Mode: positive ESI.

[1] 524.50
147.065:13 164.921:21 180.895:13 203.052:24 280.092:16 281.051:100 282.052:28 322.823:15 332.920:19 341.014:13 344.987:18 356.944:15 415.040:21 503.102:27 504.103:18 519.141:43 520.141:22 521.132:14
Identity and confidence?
Reads as siloxane background ion. A better scan would help confirm this. Eluted at 169 s.

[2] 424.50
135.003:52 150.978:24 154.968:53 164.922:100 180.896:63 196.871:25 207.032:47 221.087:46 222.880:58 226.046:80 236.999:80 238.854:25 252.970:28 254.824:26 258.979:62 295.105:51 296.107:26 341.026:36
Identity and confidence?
Reads as siloxane background ion. A better scan would help confirm this. Eluted at 169 s.

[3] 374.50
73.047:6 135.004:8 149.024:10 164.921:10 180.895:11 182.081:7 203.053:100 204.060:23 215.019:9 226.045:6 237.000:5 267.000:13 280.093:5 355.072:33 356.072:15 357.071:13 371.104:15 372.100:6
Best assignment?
Reads as siloxane background ion. A better scan would help confirm this. Eluted at 171 s.

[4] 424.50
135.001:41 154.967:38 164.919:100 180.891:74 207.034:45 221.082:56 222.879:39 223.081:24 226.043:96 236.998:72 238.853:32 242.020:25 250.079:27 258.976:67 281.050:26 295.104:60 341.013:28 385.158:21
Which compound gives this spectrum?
Reads as siloxane background ion. A better scan would help confirm this. Eluted at 171 s.

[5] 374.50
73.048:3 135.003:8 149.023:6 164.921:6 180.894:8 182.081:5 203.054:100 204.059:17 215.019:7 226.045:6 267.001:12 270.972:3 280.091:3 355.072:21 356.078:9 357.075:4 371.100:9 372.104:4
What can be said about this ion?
Reads as siloxane background ion. A better scan would help confirm this. Eluted at 171 s.

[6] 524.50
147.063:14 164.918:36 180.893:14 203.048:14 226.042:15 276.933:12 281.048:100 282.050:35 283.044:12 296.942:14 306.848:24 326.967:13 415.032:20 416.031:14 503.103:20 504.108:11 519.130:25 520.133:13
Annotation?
Reads as siloxane background ion. A better scan would help confirm this. Eluted at 171 s.

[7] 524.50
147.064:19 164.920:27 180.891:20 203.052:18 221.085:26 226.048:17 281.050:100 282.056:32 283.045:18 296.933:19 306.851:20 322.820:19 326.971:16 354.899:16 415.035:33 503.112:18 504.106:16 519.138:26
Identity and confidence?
Reads as siloxane background ion. A better scan would help confirm this. Eluted at 169 s.

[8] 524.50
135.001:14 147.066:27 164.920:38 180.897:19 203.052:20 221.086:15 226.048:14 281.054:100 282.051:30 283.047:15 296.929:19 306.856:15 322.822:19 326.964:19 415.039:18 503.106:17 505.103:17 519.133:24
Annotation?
Reads as siloxane background ion. A better scan would help confirm this. Eluted at 170 s.

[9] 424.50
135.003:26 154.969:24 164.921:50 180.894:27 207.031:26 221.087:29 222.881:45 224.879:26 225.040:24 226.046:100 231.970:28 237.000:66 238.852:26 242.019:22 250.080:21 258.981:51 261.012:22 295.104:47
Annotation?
Reads as siloxane background ion. A better scan would help confirm this. Eluted at 171 s.

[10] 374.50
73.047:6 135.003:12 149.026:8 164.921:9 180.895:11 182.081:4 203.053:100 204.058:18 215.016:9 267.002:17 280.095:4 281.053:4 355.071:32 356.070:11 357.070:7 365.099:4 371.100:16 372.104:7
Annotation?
Reads as siloxane background ion. A better scan would help confirm this. Eluted at 170 s.

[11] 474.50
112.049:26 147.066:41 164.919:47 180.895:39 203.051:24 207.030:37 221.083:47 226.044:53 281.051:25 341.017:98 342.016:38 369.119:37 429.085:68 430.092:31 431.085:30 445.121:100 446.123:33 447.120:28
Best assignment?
Reads as siloxane background ion. A better scan would help confirm this. Eluted at 171 s.

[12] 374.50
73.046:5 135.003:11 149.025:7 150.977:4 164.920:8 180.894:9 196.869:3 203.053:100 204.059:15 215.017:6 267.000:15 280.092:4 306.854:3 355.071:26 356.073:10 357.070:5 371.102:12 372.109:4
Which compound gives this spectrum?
Reads as siloxane background ion. A better scan would help confirm this. Eluted at 169 s.

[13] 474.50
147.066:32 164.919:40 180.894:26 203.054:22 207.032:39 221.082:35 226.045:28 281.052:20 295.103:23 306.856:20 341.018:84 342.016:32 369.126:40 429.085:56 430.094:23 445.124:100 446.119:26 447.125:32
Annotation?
Reads as siloxane background ion. A better scan would help confirm this. Eluted at 169 s.

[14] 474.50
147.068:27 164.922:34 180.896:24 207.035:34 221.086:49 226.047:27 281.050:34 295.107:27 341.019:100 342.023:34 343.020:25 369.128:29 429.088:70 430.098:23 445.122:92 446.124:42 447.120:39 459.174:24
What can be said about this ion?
Reads as siloxane background ion. A better scan would help confirm this. Eluted at 170 s.

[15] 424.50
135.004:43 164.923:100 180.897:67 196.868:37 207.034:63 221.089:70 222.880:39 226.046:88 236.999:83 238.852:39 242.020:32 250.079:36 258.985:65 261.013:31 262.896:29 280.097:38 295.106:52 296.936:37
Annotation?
Reads as siloxane background ion. A better scan would help confirm this. Eluted at 170 s.

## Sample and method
Organism or sample type: Homo sapiens
MS platform: TripleTOF 5600+
Material: serum
Clinical group: NASH without carcinoma
Method: SWATH positive mode
Dataset: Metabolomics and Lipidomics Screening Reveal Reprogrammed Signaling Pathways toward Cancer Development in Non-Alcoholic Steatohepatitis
